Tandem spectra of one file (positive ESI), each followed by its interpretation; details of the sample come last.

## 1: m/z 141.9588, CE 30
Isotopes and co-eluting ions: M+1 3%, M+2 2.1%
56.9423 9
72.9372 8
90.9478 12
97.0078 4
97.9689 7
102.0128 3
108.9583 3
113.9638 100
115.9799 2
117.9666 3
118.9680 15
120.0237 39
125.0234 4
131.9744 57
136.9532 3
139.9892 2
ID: Likely inorganic or metal-containing ion. RT = 2.3 min

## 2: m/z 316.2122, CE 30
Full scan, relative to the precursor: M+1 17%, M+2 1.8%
57.0701 4 C4H9+
85.0652 6 C5H9O+
102.0921 5 C5H12NO+
159.0654 11 C7H11O4+
176.0919 37 C7H14NO4+
216.1236 100 C10H18NO4+
316.2124 41 precursor
ID: Tentatively COC(=O)CCC(=O)OCCN1C(C)(C)CC(O)CC1(C)C (C16H29NO5, [M+H]+). RT = 2.3 min.
Ranked candidates for C16H29NO5 [M+H]+: COC(=O)CCC(=O)OCCN1C(C)(C)CC(O)CC1(C)C: 0.64; C=C(CC(=O)OC)OOCCN1C(C)(C)CC(O)CC1(C)C: 0.06; COC(=O)CCC(=O)OCCN1C(C)(C)CCC(O)C1(C)C: 0.03; something else: 0.27

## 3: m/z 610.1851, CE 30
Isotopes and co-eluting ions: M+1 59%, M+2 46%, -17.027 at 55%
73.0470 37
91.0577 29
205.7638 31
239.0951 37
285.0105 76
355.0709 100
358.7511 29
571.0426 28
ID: Likely siloxane background ion. RT = 2.3 min

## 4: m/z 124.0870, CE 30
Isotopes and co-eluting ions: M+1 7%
42.0340 36 C2H4N+ (loss of C4H6N2)
100.0241 15
124.0870 100 precursor
ID: Ion formula C6H10N3+; adduct and structure open. This scan alone may not settle the call. RT = 2.3 min

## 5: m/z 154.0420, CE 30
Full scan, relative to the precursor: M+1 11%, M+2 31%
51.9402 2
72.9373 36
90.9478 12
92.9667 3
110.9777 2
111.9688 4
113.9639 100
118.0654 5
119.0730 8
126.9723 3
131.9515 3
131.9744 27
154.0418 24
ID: Ion formula C8H9ClN+; adduct and structure open. This scan alone may not settle the call. Some main peaks are unassigned, so the spectrum may be mixed. RT = 2.3 min

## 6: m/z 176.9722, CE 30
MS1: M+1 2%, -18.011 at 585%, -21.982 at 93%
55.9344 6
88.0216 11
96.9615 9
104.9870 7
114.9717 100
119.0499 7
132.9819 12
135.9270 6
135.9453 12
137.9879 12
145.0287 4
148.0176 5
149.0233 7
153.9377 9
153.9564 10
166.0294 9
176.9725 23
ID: Likely inorganic or metal-containing ion. RT = 2.3 min

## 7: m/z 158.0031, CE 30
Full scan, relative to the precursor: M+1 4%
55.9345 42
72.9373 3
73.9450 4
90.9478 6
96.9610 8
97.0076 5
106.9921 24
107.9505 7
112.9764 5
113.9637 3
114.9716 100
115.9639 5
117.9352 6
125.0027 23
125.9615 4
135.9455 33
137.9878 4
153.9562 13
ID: Likely inorganic or metal-containing ion. RT = 2.3 min

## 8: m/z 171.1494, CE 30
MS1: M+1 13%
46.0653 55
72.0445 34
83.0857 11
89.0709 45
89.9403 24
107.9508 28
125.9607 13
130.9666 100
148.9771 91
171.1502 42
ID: Best ion formula, uncertain: C9H19N2O+. Some main peaks are unassigned, so the spectrum may be mixed. RT = 2.3 min

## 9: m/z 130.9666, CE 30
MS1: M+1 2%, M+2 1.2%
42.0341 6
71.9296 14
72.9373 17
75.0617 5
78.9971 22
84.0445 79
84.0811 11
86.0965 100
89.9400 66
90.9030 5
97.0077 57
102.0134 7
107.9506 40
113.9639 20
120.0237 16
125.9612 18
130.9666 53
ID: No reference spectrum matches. No confident formula. RT = 2.3 min

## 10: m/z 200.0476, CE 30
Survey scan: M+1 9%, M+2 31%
74.0965 3
114.9716 4
118.0652 2
154.0420 100 C8H9ClN+ (loss of CH2O2)
155.0454 6
200.0477 2 precursor
ID: Likely Fenclonine, NC(Cc1ccc(Cl)cc1)C(=O)O (C9H10ClNO2, [M+H]+). Class: Carboxylic acids and derivatives. RT = 2.3 min.
Ranked candidates for C9H10ClNO2 [M+H]+: Fenclonine, NC(Cc1ccc(Cl)cc1)C(=O)O: 0.86; something else: 0.14

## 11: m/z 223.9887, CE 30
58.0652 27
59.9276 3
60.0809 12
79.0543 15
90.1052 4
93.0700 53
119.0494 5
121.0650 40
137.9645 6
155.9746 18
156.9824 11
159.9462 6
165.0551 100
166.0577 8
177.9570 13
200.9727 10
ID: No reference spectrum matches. No confident formula. The spectrum may be mixed. RT = 2.3 min

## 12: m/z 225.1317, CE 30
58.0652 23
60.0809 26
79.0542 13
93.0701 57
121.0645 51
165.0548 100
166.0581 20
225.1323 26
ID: Ion formula C12H18NO3+; adduct and structure open. The selected precursor is its M+1 isotope peak. RT = 2.3 min

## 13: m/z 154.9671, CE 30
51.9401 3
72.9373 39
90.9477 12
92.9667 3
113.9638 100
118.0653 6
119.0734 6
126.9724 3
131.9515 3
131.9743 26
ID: Likely inorganic or metal-containing ion. The spectrum may be mixed. RT = 2.3 min

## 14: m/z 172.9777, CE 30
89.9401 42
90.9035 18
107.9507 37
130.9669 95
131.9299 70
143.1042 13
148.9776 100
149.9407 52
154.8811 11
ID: Likely inorganic or metal-containing ion. The spectrum may be mixed. RT = 2.3 min

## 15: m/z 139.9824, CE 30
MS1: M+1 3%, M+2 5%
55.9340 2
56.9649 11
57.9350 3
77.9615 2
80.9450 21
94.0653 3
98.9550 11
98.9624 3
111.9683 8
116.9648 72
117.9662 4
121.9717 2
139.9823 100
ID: Likely inorganic or metal-containing ion. RT = 2.3 min

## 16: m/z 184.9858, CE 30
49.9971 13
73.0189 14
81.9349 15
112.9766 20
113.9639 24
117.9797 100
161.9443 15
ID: Likely inorganic or metal-containing ion. The spectrum may be mixed. RT = 2.3 min

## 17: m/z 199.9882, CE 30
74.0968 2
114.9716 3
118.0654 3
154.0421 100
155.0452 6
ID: Likely iron adduct ion: FeC5H8N2O3+. This scan alone may not settle the call. The spectrum may be mixed. RT = 2.3 min

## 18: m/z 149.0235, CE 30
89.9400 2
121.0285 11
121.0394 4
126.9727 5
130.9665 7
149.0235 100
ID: Ion formula C8H5O3+; adduct and structure open. The spectrum may be mixed. RT = 2.3 min

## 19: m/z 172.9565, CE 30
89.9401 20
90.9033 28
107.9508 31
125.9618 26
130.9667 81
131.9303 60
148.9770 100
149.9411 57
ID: Likely inorganic or metal-containing ion. The spectrum may be mixed. RT = 2.3 min

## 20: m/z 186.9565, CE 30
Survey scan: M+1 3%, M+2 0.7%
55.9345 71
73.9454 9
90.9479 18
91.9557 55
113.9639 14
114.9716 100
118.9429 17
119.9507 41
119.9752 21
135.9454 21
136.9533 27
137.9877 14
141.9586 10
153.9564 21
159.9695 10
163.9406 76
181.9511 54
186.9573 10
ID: Likely inorganic or metal-containing ion. RT = 2.3 min

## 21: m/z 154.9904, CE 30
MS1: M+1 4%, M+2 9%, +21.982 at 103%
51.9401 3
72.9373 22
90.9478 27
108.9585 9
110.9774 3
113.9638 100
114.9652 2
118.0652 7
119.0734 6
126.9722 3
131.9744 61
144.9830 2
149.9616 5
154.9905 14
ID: Likely inorganic or metal-containing ion. RT = 2.3 min

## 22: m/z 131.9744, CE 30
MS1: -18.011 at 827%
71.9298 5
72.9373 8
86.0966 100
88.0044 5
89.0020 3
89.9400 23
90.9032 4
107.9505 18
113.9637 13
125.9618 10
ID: Likely iron adduct ion: FeC2H6NO2+. RT = 2.3 min

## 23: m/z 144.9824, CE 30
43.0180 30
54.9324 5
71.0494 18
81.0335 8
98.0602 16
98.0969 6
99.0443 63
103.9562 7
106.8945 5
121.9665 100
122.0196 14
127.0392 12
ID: Likely inorganic or metal-containing ion. This scan alone may not settle the call. The spectrum may be mixed. RT = 2.3 min

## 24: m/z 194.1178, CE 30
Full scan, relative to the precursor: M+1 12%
58.0654 27 C3H8N+
72.9857 4
135.0444 68 C8H7O2+ (loss of C3H9N)
136.0475 3
142.9786 4
150.9560 3
170.9149 5
194.1179 100 precursor
ID: Best ion formula, uncertain: C11H16NO2+. RT = 2.3 min.
Ranked candidates: (3-carboxyphenyl)methyl-trimethylazanium, C[N+](C)(C)Cc1cccc(C(=O)O)c1 as [M]+: 0.23; (4-carboxyphenyl)methyl-trimethylazanium, C[N+](C)(C)Cc1ccc(C(=O)O)cc1 as [M]+: 0.10; 1,3-Benzodioxolylbutanamine, CCC(N)Cc1ccc2c(c1)OCO2 as [M+H]+: 0.06; something else: 0.61

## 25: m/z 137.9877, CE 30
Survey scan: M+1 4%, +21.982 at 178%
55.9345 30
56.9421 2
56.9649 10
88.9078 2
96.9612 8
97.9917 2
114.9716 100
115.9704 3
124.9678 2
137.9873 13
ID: Likely inorganic or metal-containing ion. RT = 2.4 min

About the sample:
Sample origin: Thermus thermophilus
MS platform: Thermo Orbitrap Exploris 120
Study design: Psychrophilic and thermophilic bacterial isolates from raw cow milk were re-inoculated into sterilized milk to profile their metabolites. The study asks how the two groups differ in metabolic signatures relevant to milk spoilage and safety. Each isolate has one run per ion mode.
Material: sterilized milk culture
Group: thermophile
Method: positive ion mode
Strain: isolate AR1
Treatment: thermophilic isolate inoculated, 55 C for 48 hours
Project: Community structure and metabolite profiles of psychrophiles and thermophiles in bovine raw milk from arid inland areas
